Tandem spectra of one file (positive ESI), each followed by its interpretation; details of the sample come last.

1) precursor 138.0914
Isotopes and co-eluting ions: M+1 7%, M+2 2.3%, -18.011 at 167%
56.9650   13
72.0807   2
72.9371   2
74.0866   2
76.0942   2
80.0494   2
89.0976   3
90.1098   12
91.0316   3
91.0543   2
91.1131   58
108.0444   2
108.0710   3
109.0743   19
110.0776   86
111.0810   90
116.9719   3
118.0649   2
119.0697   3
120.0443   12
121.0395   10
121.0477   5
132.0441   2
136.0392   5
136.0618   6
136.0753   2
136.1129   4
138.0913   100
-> Tentative composition C8H12NO+. Observed at 4.1 min. Energy setting: 40.

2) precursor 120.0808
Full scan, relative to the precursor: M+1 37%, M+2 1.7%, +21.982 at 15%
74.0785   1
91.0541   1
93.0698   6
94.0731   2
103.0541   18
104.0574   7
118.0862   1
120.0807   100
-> Precursor loses NH3 to 103.0541, HCN to 93.0698. Fragments with one fitting formula: 103.0541 C8H7+, 93.0698 C7H9+, 91.0541 C7H7+. No formula scored well. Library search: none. Observed at 4.1 min. Energy setting: 40.

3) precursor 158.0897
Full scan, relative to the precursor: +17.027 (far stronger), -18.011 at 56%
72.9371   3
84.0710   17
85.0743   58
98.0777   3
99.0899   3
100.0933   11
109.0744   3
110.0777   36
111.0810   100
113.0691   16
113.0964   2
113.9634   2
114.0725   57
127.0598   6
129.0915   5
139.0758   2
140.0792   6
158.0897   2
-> Precursor loses CH3NO to 113.0691. No formula scored well. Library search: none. Observed at 4.1 min. Energy setting: 40.

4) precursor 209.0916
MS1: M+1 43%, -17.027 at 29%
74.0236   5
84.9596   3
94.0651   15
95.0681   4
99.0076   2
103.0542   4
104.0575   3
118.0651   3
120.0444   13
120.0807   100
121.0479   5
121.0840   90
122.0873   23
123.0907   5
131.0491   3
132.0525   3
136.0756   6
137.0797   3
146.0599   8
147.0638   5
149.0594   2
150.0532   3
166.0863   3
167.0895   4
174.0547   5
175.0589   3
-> Fragments with one fitting formula: 136.0756 C8H10NO+, 120.0807 C8H10N+, 94.0651 C6H8N+, 74.0236 C2H4NO2+. Possible markers: 120.0807 (phenylalanine immonium). No formula scored well. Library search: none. Observed at 4.1 min. Energy setting: 40.

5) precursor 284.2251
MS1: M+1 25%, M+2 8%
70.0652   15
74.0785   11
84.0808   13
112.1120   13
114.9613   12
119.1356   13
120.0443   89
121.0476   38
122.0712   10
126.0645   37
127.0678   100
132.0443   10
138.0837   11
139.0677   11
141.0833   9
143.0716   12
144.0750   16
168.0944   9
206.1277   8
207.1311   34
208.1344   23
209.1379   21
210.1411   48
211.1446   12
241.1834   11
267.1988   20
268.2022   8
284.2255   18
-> Precursor loses NH3 to 267.1988. Fragments with one fitting formula: 84.0808 C5H10N+, 70.0652 C4H8N+. Possible markers: 70.0652 (proline immonium). No formula scored well. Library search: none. Observed at 4.1 min. Energy setting: 40.

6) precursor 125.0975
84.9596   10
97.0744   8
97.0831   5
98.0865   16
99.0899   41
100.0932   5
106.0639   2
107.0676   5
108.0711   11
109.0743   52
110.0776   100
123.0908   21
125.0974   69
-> Precursor loses NH3 to 108.0711, HCN to 98.0865. No formula scored well. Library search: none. Observed at 4.2 min. Energy setting: 40.

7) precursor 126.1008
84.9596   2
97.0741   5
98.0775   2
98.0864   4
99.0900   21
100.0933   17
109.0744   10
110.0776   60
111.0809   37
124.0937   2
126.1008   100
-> Precursor loses NH3 to 109.0744, HCN to 99.0900. No formula scored well. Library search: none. Observed at 4.1 min. Energy setting: 40.

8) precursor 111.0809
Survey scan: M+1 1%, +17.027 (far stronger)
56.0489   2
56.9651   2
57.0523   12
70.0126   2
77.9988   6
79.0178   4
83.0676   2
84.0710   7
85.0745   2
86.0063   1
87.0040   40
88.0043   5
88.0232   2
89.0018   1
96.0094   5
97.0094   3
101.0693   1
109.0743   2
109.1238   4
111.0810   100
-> Precursor loses HCN to 84.0710. No formula scored well. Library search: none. Observed at 4.1 min. Energy setting: 40.

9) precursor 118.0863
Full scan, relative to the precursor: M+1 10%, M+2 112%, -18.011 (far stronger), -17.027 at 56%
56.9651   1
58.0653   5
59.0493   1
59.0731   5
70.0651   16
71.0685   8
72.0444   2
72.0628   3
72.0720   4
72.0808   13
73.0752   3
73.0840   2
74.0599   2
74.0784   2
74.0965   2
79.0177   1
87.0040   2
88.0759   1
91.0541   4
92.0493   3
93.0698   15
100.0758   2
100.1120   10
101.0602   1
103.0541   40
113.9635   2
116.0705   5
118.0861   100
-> Ion formula C5H12NO2+; adduct and structure open. Observed at 4.1 min. Energy setting: 40.

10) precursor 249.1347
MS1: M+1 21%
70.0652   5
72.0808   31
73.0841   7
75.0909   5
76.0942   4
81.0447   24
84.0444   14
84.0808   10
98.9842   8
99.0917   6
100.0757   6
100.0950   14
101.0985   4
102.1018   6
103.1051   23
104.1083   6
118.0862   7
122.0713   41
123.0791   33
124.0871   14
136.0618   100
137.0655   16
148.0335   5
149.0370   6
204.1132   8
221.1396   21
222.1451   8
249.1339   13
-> Precursor loses CO to 221.1396. Fragments with one fitting formula: 124.0871 C6H10N3+, 122.0713 C6H8N3+, 118.0862 C5H12NO2+, 100.0757 C5H10NO+, 99.0917 C5H11N2+, 84.0808 C5H10N+, 84.0444 C4H6NO+, 81.0447 C4H5N2+, 72.0808 C4H10N+. No formula scored well. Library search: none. Observed at 4.1 min. Energy setting: 40.

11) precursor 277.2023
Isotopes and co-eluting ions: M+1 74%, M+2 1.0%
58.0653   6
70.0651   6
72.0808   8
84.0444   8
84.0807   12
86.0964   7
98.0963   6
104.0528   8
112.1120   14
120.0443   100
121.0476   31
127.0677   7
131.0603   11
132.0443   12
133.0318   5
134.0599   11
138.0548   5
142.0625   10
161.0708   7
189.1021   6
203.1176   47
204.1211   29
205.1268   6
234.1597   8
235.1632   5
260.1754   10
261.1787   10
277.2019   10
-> Fragments with one fitting formula: 131.0603 C8H7N2+, 112.1120 C7H14N+, 98.0963 C6H12N+, 86.0964 C5H12N+, 84.0807 C5H10N+, 84.0444 C4H6NO+, 72.0808 C4H10N+, 70.0651 C4H8N+, 58.0653 C3H8N+. No formula scored well. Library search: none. Observed at 4.1 min. Energy setting: 40.

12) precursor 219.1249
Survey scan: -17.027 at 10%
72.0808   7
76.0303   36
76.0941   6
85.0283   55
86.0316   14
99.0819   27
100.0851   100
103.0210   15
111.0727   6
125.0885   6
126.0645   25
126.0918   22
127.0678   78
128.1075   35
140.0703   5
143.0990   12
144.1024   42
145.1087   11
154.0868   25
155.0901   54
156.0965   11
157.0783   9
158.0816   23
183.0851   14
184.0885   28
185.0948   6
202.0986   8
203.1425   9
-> Precursor loses H2O + NH3 to 184.0885. Fragments with one fitting formula: 144.1024 C7H14NO2+, 140.0703 C7H10NO2+, 128.1075 C7H14NO+, 126.0918 C7H12NO+, 72.0808 C4H10N+. No formula scored well. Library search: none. Observed at 4.1 min. Energy setting: 40.

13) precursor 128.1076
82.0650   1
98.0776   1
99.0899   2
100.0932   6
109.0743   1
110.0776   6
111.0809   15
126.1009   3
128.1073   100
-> Tentative composition C7H14NO+. Observed at 4.1 min. Energy setting: 40.

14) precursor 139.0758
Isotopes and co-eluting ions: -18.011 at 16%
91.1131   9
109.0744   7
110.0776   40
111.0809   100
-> Precursor loses CO to 111.0809. Fragments with one fitting formula: 111.0809 C7H11O+. No formula scored well. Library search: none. Observed at 4.1 min. Energy setting: 40.

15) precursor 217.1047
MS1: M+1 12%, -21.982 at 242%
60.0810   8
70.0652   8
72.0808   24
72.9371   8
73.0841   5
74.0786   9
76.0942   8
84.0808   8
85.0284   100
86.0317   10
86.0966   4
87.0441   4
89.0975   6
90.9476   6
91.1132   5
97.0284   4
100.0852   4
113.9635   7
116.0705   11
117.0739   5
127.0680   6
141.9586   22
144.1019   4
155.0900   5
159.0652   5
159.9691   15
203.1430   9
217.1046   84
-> Fragments with one fitting formula: 159.0652 C7H11O4+, 84.0808 C5H10N+, 72.0808 C4H10N+, 70.0652 C4H8N+, 60.0810 C3H10N+. No formula scored well. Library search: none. Observed at 4.1 min. Energy setting: 40.

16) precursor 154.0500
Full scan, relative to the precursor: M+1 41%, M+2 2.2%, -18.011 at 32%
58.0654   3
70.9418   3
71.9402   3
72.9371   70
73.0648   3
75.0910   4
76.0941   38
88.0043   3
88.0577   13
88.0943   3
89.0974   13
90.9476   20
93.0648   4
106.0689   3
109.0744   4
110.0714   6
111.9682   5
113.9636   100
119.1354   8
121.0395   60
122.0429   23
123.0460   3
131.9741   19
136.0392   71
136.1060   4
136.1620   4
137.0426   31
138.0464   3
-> Precursor loses H2O to 136.0392. No formula scored well. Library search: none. Observed at 4.1 min. Energy setting: 40.

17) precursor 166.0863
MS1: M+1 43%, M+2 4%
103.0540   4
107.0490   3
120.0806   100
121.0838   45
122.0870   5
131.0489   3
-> Precursor loses CH2O2 to 120.0806. Fragments with one fitting formula: 120.0806 C8H10N+. Possible markers: 120.0806 (phenylalanine immonium). No formula scored well. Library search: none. Observed at 4.1 min. Energy setting: 40.

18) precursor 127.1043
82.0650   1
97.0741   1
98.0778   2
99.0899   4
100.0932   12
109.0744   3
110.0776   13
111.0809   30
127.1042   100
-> Precursor loses NH3 to 110.0776, HCN to 100.0932. No formula scored well. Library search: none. Observed at 4.1 min. Energy setting: 40.

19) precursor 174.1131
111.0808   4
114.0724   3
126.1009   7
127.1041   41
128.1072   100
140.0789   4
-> Precursor loses CH2O2 to 128.1072. Fragments with one fitting formula: 128.1072 C7H14NO+. No formula scored well. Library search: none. Observed at 4.1 min. Energy setting: 40.

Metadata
Sample origin: Caenorhabditis elegans
Extract: Unfractionated
Treatment: heat shock
Method: positive mode
Dataset: Heatshock response of C. elegans using IROA (II)
